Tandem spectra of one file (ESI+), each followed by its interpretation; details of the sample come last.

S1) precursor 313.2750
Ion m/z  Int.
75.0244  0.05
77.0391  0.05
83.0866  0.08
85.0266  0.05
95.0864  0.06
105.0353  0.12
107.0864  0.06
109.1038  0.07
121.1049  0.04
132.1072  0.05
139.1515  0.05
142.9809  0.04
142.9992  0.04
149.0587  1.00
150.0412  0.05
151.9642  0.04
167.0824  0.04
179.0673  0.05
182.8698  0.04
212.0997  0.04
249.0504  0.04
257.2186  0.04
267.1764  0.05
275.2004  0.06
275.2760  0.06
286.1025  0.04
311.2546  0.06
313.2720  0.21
Best ion formula, uncertain: C19H37O3+. This scan alone may not settle the call. Observed at 402 s.

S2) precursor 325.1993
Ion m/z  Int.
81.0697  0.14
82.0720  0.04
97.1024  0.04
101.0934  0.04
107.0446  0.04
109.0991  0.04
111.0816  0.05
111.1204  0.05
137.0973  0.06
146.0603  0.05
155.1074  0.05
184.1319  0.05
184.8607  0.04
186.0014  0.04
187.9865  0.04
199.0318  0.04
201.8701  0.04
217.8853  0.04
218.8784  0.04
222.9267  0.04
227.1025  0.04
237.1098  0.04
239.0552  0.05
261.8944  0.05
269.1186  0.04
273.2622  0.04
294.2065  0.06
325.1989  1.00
Small ions: 155.1074 C9H15O2+, 81.0697 C6H9+. No confident formula. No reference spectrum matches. Observed at 402 s.

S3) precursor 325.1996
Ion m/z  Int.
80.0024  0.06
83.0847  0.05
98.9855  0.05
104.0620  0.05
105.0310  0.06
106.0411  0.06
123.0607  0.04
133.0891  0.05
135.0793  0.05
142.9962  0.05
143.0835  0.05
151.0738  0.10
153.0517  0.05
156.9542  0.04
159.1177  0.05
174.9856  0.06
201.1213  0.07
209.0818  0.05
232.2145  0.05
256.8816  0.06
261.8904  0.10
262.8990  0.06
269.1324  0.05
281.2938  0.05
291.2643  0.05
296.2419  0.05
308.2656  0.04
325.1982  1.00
Small ions: 159.1177 C12H15+. No confident formula. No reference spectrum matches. Observed at 403 s.

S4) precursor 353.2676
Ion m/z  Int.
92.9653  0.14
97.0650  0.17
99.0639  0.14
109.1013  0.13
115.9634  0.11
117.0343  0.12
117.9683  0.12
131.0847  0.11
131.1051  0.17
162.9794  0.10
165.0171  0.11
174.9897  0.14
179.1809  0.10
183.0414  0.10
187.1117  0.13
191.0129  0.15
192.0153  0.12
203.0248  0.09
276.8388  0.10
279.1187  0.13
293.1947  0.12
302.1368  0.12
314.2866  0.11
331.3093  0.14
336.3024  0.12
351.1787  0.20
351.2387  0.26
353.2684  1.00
Best ion formula, uncertain: C19H38NaO4+. This ion alone may not settle the call. Observed at 403 s.

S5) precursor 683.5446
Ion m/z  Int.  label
83.0838  0.09
95.0870  0.07
107.0851  0.11  C8H11+
133.0869  0.08
135.0826  0.06
142.9954  0.07  C3H4NaO5+
149.0585  0.07
169.0999  0.07
207.1107  0.06
209.0785  0.06
221.1398  0.09
224.0906  0.07
264.1683  0.09
285.0284  0.06
337.1076  0.20
339.1018  0.09
350.2088  0.07
353.2692  1.00  C21H37O4+
354.2710  0.15
365.1289  0.16
366.1447  0.12
387.2267  0.09
426.2260  0.08
666.4909  0.07
667.4438  0.06
669.5003  0.09
680.4491  0.14
681.4612  0.29
Composition C38H76NaO8+; not identified further. This scan alone may not settle the call. Estimated probability 0.97. Observed at 403 s.

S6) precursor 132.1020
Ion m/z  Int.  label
75.0217  0.06
78.9988  0.06
83.9413  0.05
86.0957  1.00  C5H12N+ (CH2O2 lost)
86.9741  0.04
87.0993  0.06
88.0037  0.12
97.0090  0.22
99.0084  0.09
109.0131  0.06
114.0940  0.04
115.9634  0.03
116.9742  0.04
117.9567  0.05
118.0363  0.09
132.1037  0.37
C6H14NO2+; most likely C6H13NO2 as [M+H]+. No structure assigned. Likely class: Carboxylic acids and derivatives. This scan alone may not settle the call. Estimated probability 0.92. Observed at 405 s.
Possible structures for C6H13NO2 [M+H]+ (probability): 0.12 Leucine, CC(C)CC(N)C(=O)O | 0.06 Isoleucine, CCC(C)C(N)C(=O)O | 0.04 Norleucine, CCCCC(N)C(=O)O | 0.78 not listed

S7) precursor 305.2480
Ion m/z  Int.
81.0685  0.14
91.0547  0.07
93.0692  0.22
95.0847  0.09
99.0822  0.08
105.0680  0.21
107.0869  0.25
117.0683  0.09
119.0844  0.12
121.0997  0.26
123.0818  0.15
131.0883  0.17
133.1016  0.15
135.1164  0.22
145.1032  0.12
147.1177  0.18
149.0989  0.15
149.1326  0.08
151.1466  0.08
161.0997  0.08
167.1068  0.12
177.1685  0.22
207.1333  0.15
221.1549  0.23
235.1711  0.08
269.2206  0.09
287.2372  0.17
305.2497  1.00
Precursor loses H2O to 287.2372. Small ions: 149.1326 C11H17+, 135.1164 C10H15+, 133.1016 C10H13+, 93.0692 C7H9+, 91.0547 C7H7+. No confident formula. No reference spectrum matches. Observed at 405 s.

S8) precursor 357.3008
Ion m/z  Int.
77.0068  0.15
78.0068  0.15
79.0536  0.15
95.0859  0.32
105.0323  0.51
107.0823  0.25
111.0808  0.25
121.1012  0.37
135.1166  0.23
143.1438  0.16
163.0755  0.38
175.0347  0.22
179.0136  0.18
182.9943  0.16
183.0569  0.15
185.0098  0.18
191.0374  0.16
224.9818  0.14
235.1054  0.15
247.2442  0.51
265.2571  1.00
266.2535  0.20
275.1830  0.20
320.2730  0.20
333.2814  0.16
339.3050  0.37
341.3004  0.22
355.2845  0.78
Best ion formula, uncertain: C21H41O4+. Some main peaks are unassigned, so the spectrum may be mixed. Observed at 406 s.

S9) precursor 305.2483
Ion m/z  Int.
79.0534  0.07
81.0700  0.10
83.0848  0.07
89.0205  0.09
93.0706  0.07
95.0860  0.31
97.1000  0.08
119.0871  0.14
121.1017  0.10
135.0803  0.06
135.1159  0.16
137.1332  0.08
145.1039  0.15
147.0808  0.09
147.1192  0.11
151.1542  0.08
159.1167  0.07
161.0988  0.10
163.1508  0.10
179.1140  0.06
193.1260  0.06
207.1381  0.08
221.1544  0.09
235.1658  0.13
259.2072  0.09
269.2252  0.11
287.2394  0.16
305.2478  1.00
Composition C20H33O2+; not identified further. Observed at 407 s.

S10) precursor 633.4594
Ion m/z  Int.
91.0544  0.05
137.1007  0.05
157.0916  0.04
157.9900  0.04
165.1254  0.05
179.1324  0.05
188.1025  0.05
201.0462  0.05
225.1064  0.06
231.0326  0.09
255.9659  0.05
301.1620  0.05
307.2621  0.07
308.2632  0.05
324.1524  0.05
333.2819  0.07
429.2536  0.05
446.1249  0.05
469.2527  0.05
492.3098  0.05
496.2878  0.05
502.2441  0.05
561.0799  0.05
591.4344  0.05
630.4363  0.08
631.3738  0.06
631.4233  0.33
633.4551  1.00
Small ions: 91.0544 C7H7+. No confident formula. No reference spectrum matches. Observed at 407 s.

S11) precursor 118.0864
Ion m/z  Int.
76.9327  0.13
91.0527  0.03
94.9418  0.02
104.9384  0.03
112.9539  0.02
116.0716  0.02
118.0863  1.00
Best ion formula, uncertain: C5H12NO2+. This scan alone may not settle the call. Observed at 408 s.

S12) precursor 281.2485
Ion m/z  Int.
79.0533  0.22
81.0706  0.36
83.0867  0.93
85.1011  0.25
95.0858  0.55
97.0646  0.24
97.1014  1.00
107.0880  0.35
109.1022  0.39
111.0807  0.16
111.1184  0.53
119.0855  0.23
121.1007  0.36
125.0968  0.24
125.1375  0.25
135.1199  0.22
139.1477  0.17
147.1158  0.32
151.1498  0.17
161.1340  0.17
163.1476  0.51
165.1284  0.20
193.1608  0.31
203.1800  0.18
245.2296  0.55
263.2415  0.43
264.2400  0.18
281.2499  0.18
Composition C18H33O2+; not identified further. This scan alone may not settle the call. Observed at 409 s.

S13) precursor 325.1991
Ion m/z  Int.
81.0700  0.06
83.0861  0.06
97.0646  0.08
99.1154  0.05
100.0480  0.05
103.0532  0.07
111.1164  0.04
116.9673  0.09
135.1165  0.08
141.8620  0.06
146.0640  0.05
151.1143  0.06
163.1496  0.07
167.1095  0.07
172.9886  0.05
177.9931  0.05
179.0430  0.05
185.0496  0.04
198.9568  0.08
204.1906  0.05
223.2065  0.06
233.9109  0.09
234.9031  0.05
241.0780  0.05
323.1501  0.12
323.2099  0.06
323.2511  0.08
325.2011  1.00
Small ions: 135.1165 C10H15+, 111.1164 C8H15+, 83.0861 C6H11+, 81.0700 C6H9+. No confident formula. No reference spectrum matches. Observed at 409 s.

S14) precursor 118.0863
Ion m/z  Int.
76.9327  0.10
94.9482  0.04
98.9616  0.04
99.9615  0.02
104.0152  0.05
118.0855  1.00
Composition C5H12NO2+; not identified further. Observed at 409 s.

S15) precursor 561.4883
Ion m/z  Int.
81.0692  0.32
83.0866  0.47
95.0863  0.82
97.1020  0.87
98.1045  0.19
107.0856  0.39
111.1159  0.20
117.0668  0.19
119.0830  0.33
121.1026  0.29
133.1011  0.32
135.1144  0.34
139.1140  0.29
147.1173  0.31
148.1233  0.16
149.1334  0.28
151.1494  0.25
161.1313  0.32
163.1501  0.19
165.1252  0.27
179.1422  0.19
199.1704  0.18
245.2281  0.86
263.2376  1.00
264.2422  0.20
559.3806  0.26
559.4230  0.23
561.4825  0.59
Small ions: 147.1173 C11H15+, 133.1011 C10H13+, 107.0856 C8H11+, 95.0863 C7H11+, 81.0692 C6H9+. No confident formula. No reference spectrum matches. Observed at 410 s.

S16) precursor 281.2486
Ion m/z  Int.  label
81.0693  0.37  C6H9+
83.0852  0.85  C6H11+ (C12H22O2 lost)
95.0837  0.39
97.1005  1.00  C7H13+ (C11H20O2 lost)
105.0684  0.14
107.0842  0.31
109.1012  0.32  C8H13+ (C10H20O2 lost)
111.1169  0.63  C8H15+ (C10H18O2 lost)
119.0856  0.37  C9H11+ (C9H22O2 lost)
121.1019  0.42  C9H13+ (C9H20O2 lost)
123.1141  0.13
125.1334  0.25  C9H17+ (C9H16O2 lost)
133.1006  0.28  C10H13+ (C8H20O2 lost)
135.1146  0.15
147.1158  0.29
149.1323  0.21  C11H17+ (C7H16O2 lost)
151.1123  0.25  C10H15O+ (C8H18O lost)
161.1324  0.21
165.1299  0.30
167.1418  0.19
179.1806  0.14
189.1637  0.23
193.1577  0.15
207.1743  0.20  C14H23O+ (C4H10O lost)
221.2263  0.14  C16H29+ (C2H4O2 lost)
245.2296  0.57
246.2372  0.15
263.2393  0.45
C18H33O2+; most likely C18H32O2 as [M+H]+. No structure assigned. Likely class: Fatty Acyls. Estimated probability 0.82. Observed at 411 s.

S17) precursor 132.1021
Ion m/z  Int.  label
86.0962  1.00  C5H12N+ (CH2O2 lost)
90.9468  0.04
93.0005  0.04
97.0082  0.08
98.0064  0.04
107.0144  0.05
115.9639  0.24
132.1010  0.25  C6H14NO2+ precursor
[M+H]+ of C6H13NO2; a weak lead is Leucine, CC(C)CC(N)C(=O)O or something close to it. Likely class: Carboxylic acids and derivatives. Estimated probability 0.52. Observed at 411 s.
Possible structures for C6H13NO2 [M+H]+ (probability): 0.52 Leucine, CC(C)CC(N)C(=O)O | 0.07 Isoleucine, CCC(C)C(N)C(=O)O | 0.41 not listed

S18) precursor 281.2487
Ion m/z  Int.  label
81.0699  0.49  C6H9+
83.0863  1.00  C6H11+ (C12H22O2 lost)
93.0707  0.19  C7H9+ (C11H24O2 lost)
95.0849  0.68  C7H11+ (C11H22O2 lost)
97.0640  0.21  C6H9O+ (C12H24O lost)
97.1013  0.87  C7H13+ (C11H20O2 lost)
105.0684  0.20
107.0857  0.25  C8H11+ (C10H22O2 lost)
109.1006  0.42  C8H13+ (C10H20O2 lost)
111.1160  0.77  C8H15+ (C10H18O2 lost)
121.1008  0.26  C9H13+ (C9H20O2 lost)
123.1168  0.26  C9H15+ (C9H18O2 lost)
125.1340  0.42
133.1013  0.20  C10H13+ (C8H20O2 lost)
135.1187  0.22
147.1184  0.37
149.1322  0.28  C11H17+ (C7H16O2 lost)
151.1119  0.20  C10H15O+ (C8H18O lost)
163.1486  0.51  C12H19+ (C6H14O2 lost)
165.1272  0.32  C11H17O+ (C7H16O lost)
175.1480  0.31
179.1421  0.25
179.1797  0.26  C13H23+ (C5H10O2 lost)
193.1615  0.22
221.2247  0.20
245.2264  0.52  C18H29+ (2 H2O lost)
263.2390  0.98
264.2416  0.23
C18H33O2+; most likely C18H32O2 as [M+H]+. No structure assigned. Likely class: Fatty Acyls. Estimated probability 0.82. Observed at 412 s.

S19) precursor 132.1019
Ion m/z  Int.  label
86.0962  1.00  C5H12N+ (CH2O2 lost)
87.0997  0.08
90.9813  0.03
106.0153  0.11
111.0104  0.07
115.9622  0.04
122.9661  0.06
132.1017  0.61  C6H14NO2+ precursor
C6H14NO2+; most likely C6H13NO2 as [M+H]+. No structure assigned. Likely class: Carboxylic acids and derivatives. This scan alone may not settle the call. Estimated probability 0.93. Observed at 413 s.
Possible structures for C6H13NO2 [M+H]+ (probability): 0.47 Leucine, CC(C)CC(N)C(=O)O | 0.06 Isoleucine, CCC(C)C(N)C(=O)O | 0.47 not listed

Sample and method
Organism or sample type: Homo sapiens
Mass spectrometer: maXis
Cesarean delivery: No
Material: stool
Clinical group: rotavirus vaccine responder
Extract: 90% ethanol
Treatment: antibiotic use: <1 month
Dataset: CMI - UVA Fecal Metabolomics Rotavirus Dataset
